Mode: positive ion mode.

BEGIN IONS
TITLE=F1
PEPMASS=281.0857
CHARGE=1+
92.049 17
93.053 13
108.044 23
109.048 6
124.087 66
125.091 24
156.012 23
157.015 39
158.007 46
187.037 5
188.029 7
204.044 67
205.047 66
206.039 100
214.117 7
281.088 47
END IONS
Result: Fragments with one fitting formula: 124.087 C6H10N3+. No confident formula. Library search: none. RT = 2.4 min

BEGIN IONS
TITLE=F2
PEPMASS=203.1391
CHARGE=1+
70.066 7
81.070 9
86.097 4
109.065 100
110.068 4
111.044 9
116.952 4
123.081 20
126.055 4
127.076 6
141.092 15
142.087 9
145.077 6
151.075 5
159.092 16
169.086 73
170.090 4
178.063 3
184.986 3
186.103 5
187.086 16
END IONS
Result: Best ion formula, uncertain: C9H19N2O3+. RT = 0.7 min.
Peaks:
- 70.066 C4H8N+
- 81.070 C6H9+
- 86.097 C5H12N+
- 109.065 C7H9O+
- 111.044 C6H7O2+
- 127.076 C7H11O2+
- 141.092 C8H13O2+
- 142.087 C7H12NO2+

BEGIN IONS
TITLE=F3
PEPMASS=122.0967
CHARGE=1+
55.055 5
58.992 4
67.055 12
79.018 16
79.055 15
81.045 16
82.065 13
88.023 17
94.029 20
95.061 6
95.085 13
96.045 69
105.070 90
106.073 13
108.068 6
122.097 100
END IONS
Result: Ion formula C8H12N+; adduct and structure open. RT = 0.8 min

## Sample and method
Source: Homo sapiens
Instrument: Q Exactive
This injection: treatment: peroxymonosulfate bleaching; method: C18 LC-MS/MS positive mode DDA, Q Exactive; material: tooth crown (enamel and dentin)
Study: phase 3 300 human teeth samples
